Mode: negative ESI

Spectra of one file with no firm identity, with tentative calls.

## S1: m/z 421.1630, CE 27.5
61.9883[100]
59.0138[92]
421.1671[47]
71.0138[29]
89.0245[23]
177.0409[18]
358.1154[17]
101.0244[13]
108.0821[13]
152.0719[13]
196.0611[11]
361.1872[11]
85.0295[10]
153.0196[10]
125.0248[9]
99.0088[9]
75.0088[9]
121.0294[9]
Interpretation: Fragments with one fitting formula: 152.0719 C8H10NO2-, 125.0248 C6H5O3-, 108.0821 C7H10N-, 101.0244 C4H5O3-, 99.0088 C4H3O3-, 89.0245 C3H5O3-, 85.0295 C4H5O2-, 75.0088 C2H3O3-, 71.0138 C3H3O2-, 59.0138 C2H3O2-. Candidate ion formulas, none certain: C17H29N2O8S- (91% of fragment height). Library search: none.

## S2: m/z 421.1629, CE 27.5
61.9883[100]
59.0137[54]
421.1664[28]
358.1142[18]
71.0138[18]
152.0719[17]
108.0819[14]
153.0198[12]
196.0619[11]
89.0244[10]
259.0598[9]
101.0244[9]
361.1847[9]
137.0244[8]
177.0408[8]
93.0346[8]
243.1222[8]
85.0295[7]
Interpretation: Fragments with one fitting formula: 152.0719 C8H10NO2-, 108.0819 C7H10N-, 101.0244 C4H5O3-, 93.0346 C6H5O-, 89.0244 C3H5O3-, 85.0295 C4H5O2-, 71.0138 C3H3O2-, 59.0137 C2H3O2-. Formula: undetermined. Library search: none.

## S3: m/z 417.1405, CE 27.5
168.0067[100] = C7H4O5-•
125.0247[85] = C6H5O3-
121.0297[82] = C7H5O2-
149.9961[47]
137.0247[45] = C7H5O3-
124.0168[43] = C6H4O3-•
61.9883[17]
93.0347[17] = C6H5O-
135.0454[14] = C8H7O2-
59.0138[14] = C2H3O2-
71.0138[12] = C3H3O2-
151.0613[11] = C5H11O5-
123.0089[10]
169.0140[9] = C7H5O5-
73.0296[7] = C3H5O2-
85.0295[7] = C4H5O2-
101.0246[6] = C4H5O3-
179.0349[6] = C9H7O4-
Interpretation: Tentative composition C18H25O11-. (p = 0.59)

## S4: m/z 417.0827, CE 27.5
255.0297[100]
284.0325[100] = C15H8O6-•
417.0826[92] = C20H17O10- precursor
285.0401[90] = C15H9O6- loss of C5H8O4
227.0349[76] = C13H7O4- loss of C7H10O6
256.0352[16]
286.0439[8]
228.0387[6]
229.0508[5] = C13H9O4- loss of C7H8O6
Interpretation: [M-H]- of C20H18O10; probably Juglanin, O=c1c(OC2OC(CO)C(O)C2O)c(-c2ccc(O)cc2)oc2cc(O)cc(O)c12 or a near isomer. Class: Flavonoids. (p = 0.85).
Structure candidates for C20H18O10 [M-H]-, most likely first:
- 0.20 Juglanin, O=c1c(OC2OC(CO)C(O)C2O)c(-c2ccc(O)cc2)oc2cc(O)cc(O)c12
- 0.14 Kaempferol-3-O-arabinoside, O=c1c(OC2OCC(O)C(O)C2O)c(-c2ccc(O)cc2)oc2cc(O)cc(O)c12
- 0.66 other

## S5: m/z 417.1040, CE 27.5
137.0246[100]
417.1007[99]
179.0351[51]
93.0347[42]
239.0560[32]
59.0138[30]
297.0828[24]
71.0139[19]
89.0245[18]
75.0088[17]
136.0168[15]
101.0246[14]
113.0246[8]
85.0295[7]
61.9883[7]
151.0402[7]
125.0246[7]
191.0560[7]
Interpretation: Candidate ion formulas, none certain: C17H21O12- (97% of fragment height). Top candidate: [M-H]- of C17H22O12. If C17H21O12-: peaks explained: 297.0828 C10H17O10-, 239.0560 C11H11O6-, 191.0560 C7H11O6-, 179.0351 C9H7O4-, 151.0402 C8H7O3-, 137.0246 C7H5O3-, 125.0246 C6H5O3-, 113.0246 C5H5O3-, 101.0246 C4H5O3-, 93.0347 C6H5O-, 89.0245 C3H5O3-, 85.0295 C4H5O2-, 75.0088 C2H3O3-, 71.0139 C3H3O2-, 59.0138 C2H3O2-. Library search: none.

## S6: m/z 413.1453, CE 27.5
175.0401[100] = C10H7O3-
413.1450[90] = C19H25O10- precursor
160.0167[79]
59.0137[17] = C2H3O2-
193.0505[15] = C10H9O4-
147.0454[15] = C9H7O2-
132.0219[15]
134.0376[13] = C8H6O2-•
61.9883[10]
99.0452[10] = C5H7O2-
101.0245[9] = C4H5O3-
57.0345[9] = C3H5O-
161.0242[8] = C9H5O3-
71.0138[8] = C3H3O2-
133.0298[6] = C8H5O2-
85.0296[5] = C4H5O2-
176.0432[5]
125.0248[4] = C6H5O3-
Interpretation: Tentatively COc1cc(C=CC(=O)OCC(C)OC2OC(CO)C(O)C(O)C2O)ccc1O or a related isomer (C19H26O10, [M-H]-). (p = 0.50)

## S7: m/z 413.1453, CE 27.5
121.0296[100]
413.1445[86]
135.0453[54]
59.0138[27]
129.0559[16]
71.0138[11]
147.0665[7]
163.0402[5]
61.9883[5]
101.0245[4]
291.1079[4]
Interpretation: Fragments with one fitting formula: 147.0665 C6H11O4-, 129.0559 C6H9O3-, 71.0138 C3H3O2-, 59.0138 C2H3O2-. Candidate ion formulas, none certain: C20H21N4O6- (96% of fragment height). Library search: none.

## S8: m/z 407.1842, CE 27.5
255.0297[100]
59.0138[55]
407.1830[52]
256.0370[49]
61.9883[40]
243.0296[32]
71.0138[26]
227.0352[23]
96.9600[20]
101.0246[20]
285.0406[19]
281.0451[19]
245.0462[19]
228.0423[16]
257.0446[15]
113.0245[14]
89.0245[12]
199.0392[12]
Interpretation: Fragments with one fitting formula: 113.0245 C5H5O3-, 101.0246 C4H5O3-, 89.0245 C3H5O3-, 71.0138 C3H3O2-, 59.0138 C2H3O2-. Candidate ion formulas, none certain: C25H27O5- (70% of fragment height). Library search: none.

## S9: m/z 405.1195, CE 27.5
135.0090[100]
153.0195[85] = C7H5O4-
91.0190[38]
109.0296[27] = C6H5O2-
405.1170[18] = C20H21O9- precursor
297.0615[16] = C13H13O8- loss of C7H8O
243.0660[14] = C14H11O4- loss of C6H10O5
108.0219[6]
137.0245[4] = C7H5O3-
Interpretation: Tentatively O=C(OCc1ccccc1)c1ccc(OC2OC(CO)C(O)C(O)C2O)cc1O or a related isomer (C20H22O9, [M-H]-). (p = 0.52).
Structure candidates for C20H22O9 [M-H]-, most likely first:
- 0.30 O=C(OCc1ccccc1)c1c(O)cccc1OC1OC(CO)C(O)C(O)C1O
- 0.03 O=C(OCc1ccccc1)c1ccc(OC2OC(CO)C(O)C(O)C2O)cc1O
- 0.03 trichocarpin, O=C(OCc1ccccc1)c1cc(O)ccc1OC1OC(CO)C(O)C(O)C1O
- 0.64 other

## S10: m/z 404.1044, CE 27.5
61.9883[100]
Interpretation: Tentative composition C12H22NO14-. (p = 0.52)

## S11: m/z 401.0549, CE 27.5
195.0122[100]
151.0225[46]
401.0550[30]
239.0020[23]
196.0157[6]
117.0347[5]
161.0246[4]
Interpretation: Precursor loses C6H10O5 to 239.0020. Candidate ion formulas, none certain: C16H17O10S- (87% of fragment height); C17H13N4O6S- (95% of fragment height). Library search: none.

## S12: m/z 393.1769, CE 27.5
89.0245[100] = C3H5O3-
59.0138[89] = C2H3O2-
149.0457[68] = C5H9O5-
71.0138[68] = C3H3O2-
131.0352[46] = C5H7O4-
101.0245[46] = C4H5O3-
191.0563[23] = C7H11O6-
113.0246[14] = C5H5O3-
393.1755[11] = C17H29O10- precursor
73.0295[11] = C3H5O2-
85.0295[10] = C4H5O2-
87.0088[9] = C3H3O3-
119.0352[9] = C4H7O4-
189.0561[5] = C11H9O3-
Interpretation: Ion C17H29O10-, likely [M-H]- of C17H30O10; structure open. Class: Fatty Acyls. (p = 0.96).
Structure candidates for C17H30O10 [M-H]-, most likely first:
- 0.23 CCC=CCCOC1OC(COC2OCC(O)(CO)C2O)C(O)C(O)C1O
- 0.77 other

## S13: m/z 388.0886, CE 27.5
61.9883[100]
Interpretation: Tentative composition C15H18NO11-. (p = 0.59)

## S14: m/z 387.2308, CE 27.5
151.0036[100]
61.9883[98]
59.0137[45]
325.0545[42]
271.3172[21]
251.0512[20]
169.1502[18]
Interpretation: Fragments with one fitting formula: 59.0137 C2H3O2-. Candidate ion formulas, none certain: C19H35N2O4S- (57% of fragment height). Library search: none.

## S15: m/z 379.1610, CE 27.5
59.0138[100] = C2H3O2-
89.0245[90] = C3H5O3-
71.0138[68] = C3H3O2-
101.0245[42] = C4H5O3-
119.0351[27] = C4H7O4-
113.0246[26] = C5H5O3-
149.0457[24] = C5H9O5-
379.1604[23] = C16H27O10- precursor
179.0562[23] = C6H11O6-
247.1188[17] = C11H19O6- loss of C5H8O4
85.0296[15] = C4H5O2-
131.0352[12] = C5H7O4-
73.0295[12] = C3H5O2-
161.0456[10] = C6H9O5-
143.0350[8] = C6H7O4-
87.0089[5] = C3H3O3-
191.0563[4] = C7H11O6- loss of C9H16O4
83.0139[4] = C4H3O2-
Interpretation: Tentatively 3-Methyl-3-butenyl apiosyl-(1->6)-glucoside, C=C(C)CCOC1OC(COC2OCC(O)(CO)C2O)C(O)C(O)C1O or a related isomer (C16H28O10, [M-H]-). Class: Fatty Acyls. (p = 0.51).
Structure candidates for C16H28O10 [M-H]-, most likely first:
- 0.10 3-Methyl-3-butenyl apiosyl-(1->6)-glucoside, C=C(C)CCOC1OC(COC2OCC(O)(CO)C2O)C(O)C(O)C1O
- 0.90 other

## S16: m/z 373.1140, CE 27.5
59.0138[100] = C2H3O2-
151.0402[62] = C8H7O3-
151.0039[7]
194.9932[5]
355.0313[5]
95.0141[5] = C5H3O2-
61.9883[4]
167.0352[4] = C8H7O4-
Interpretation: Tentatively COC(=O)c1ccccc1OC1OC(CO)C(O)C(O)C1O or a related isomer (C14H18O8, [M+CH3COO]-). (p = 0.51).
Structure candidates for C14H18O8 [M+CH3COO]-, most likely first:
- 0.51 COC(=O)c1ccccc1OC1OC(CO)C(O)C(O)C1O
- 0.49 other

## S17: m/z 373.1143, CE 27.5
151.0403[100] = C8H7O3-
107.0505[77] = C7H7O-
71.0138[65] = C3H3O2-
59.0138[63] = C2H3O2-
61.9883[63]
101.0246[34] = C4H5O3-
161.0460[34] = C6H9O5-
85.0294[32] = C4H5O2-
113.0245[29] = C5H5O3-
193.0508[28] = C10H9O4- loss of C6H12O6
167.0543[22]
89.0247[22] = C3H5O3-
123.0453[21] = C7H7O2-
211.0438[20]
166.0515[19]
167.0350[19] = C8H7O4-
178.0274[16] = C9H6O4-•
210.0406[15]
Interpretation: Tentative composition C16H21O10-. (p = 0.76)

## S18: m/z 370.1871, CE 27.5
61.9883[100]
121.0296[6] = C7H5O2-
Interpretation: Tentative composition C18H28NO7-. (p = 0.54)

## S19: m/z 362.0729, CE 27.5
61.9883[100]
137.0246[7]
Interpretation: Candidate ion formulas, none certain: C13H16NO11- (100% of fragment height); C14H20NO6S2- (100% of fragment height). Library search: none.

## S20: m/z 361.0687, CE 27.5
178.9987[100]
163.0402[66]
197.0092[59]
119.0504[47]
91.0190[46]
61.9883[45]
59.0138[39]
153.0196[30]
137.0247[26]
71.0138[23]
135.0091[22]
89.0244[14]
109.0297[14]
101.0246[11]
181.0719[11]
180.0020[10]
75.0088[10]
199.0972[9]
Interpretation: Fragments with one fitting formula: 109.0297 C6H5O2-, 101.0246 C4H5O3-, 89.0244 C3H5O3-, 75.0088 C2H3O3-, 71.0138 C3H3O2-, 59.0138 C2H3O2-. Candidate ion formulas, none certain: C16H13N2O8- (97% of fragment height). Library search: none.

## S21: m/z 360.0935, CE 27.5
138.0198[100] = C6H4NO3-
59.0137[7] = C2H3O2-
108.0218[7]
139.0234[4]
Interpretation: Tentatively p-Nitrophenyl-alpha-galactopyranoside, O=[N+]([O-])c1ccc(OC2OC(CO)C(O)C(O)C2O)cc1 or a related isomer (C12H15NO8, [M+CH3COO]-). (p = 0.52).
Structure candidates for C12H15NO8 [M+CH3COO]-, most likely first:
- 0.52 p-Nitrophenyl-alpha-galactopyranoside, O=[N+]([O-])c1ccc(OC2OC(CO)C(O)C(O)C2O)cc1
- 0.24 O=[N+]([O-])c1ccccc1OC1OC(CO)C(O)C(O)C1O
- 0.24 other

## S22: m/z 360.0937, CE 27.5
138.0198[100] = C6H4NO3-
94.0299[33] = C5H4NO-
96.9697[14]
61.9883[7]
78.9590[5]
139.0234[5]
Interpretation: Ion C14H18NO10-, likely [M+CH3COO]- of C12H15NO8; structure open. (p = 0.88)

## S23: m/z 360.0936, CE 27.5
61.9883[100]
59.0138[9] = C2H3O2-
Interpretation: Tentative composition C14H18NO10-. (p = 0.72)

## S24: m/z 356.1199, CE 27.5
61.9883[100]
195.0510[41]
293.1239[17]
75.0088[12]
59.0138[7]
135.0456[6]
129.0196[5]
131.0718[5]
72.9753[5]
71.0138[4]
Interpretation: Fragments with one fitting formula: 131.0718 C6H11O3-, 129.0196 C5H5O4-, 75.0088 C2H3O3-, 59.0138 C2H3O2-. Formula: undetermined. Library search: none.

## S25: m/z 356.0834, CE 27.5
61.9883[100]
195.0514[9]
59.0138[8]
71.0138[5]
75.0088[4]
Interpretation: Candidate ion formulas, none certain: C11H18NO12- (93% of fragment height); C12H22NO7S2- (93% of fragment height). If C11H18NO12-: fragment formulas: 195.0514 C6H11O7-, 75.0088 C2H3O3-, 71.0138 C3H3O2-, 59.0138 C2H3O2-. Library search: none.

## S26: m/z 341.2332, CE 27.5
341.2333[100] = C19H33O5- precursor
225.1496[19] = C13H21O3- loss of C6H12O2
171.1028[16] = C9H15O3- loss of C10H18O2
193.1234[15] = C12H17O2- loss of C7H16O3
97.0660[11] = C6H9O-
243.1602[7] = C13H23O4- loss of C6H10O
84.0217[5]
59.0137[5] = C2H3O2-
89.0244[3] = C3H5O3-
71.0139[3] = C3H3O2-
211.1338[3] = C12H19O3- loss of C7H14O2
69.0347[2] = C4H5O-
97.0297[2] = C5H5O2-
99.0452[2] = C5H7O2-
101.0249[1] = C4H5O3-
137.0978[1] = C9H13O-
226.1523[1]
125.0974[1] = C8H13O-
Interpretation: A weak lead: FA 18:2;O3 methyl ester, C19H34O5, [M-H]-. (p = 0.57)

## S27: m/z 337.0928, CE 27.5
173.0457[100] = C7H9O5- loss of C9H8O3
191.0563[54] = C7H11O6- loss of C9H6O2
93.0347[21] = C6H5O-
163.0402[16] = C9H7O3- loss of C7H10O5
119.0504[14] = C8H7O-
337.0931[9] = C16H17O8- precursor
174.0489[4]
Interpretation: Tentatively O=C(C=Cc1ccc(O)cc1)OC1CC(O)(C(=O)O)CC(O)C1O (C16H18O8, [M-H]-). Class: Organooxygen compounds. (p = 0.57).
Structure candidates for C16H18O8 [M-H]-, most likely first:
- 0.57 O=C(C=Cc1ccc(O)cc1)OC1CC(O)(C(=O)O)CC(O)C1O
- 0.08 O=C(C=Cc1ccc(O)cc1)OC1(C(=O)O)CC(O)C(O)C(O)C1
- 0.03 4-P-Coumaroylquinic acid, O=C(C=Cc1ccc(O)cc1)OC1C(O)CC(O)(C(=O)O)CC1O
- 0.32 other
